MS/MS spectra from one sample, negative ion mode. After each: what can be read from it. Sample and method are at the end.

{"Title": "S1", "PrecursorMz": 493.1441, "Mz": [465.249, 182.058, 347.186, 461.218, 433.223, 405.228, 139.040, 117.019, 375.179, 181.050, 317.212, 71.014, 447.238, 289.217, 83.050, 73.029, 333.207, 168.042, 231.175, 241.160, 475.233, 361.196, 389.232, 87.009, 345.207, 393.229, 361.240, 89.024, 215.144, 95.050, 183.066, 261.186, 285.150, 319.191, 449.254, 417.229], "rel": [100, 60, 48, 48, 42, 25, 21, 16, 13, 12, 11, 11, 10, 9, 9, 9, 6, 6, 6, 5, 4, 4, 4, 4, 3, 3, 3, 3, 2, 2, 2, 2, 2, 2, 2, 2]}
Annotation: Low-mass fragments fit 139.040 C7H7O3-, 117.019 C4H5O4-, 83.050 C5H7O-, 73.029 C3H5O2-, 71.014 C3H3O2-.

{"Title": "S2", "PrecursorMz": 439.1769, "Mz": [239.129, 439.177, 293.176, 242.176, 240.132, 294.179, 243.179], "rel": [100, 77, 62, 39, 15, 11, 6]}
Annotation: Composition C25H27O7-; not identified further. A better scan would help confirm this.

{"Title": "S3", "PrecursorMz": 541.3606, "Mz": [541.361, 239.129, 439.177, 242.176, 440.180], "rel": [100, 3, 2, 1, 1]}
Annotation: Likely formula C27H50N4O7 ([M-H]-, ion C27H49N4O7-). A better scan would help confirm this.
Peaks: 239.129 C13H19O4- | 242.176 C13H24NO3- | 541.361 C27H49N4O7- precursor
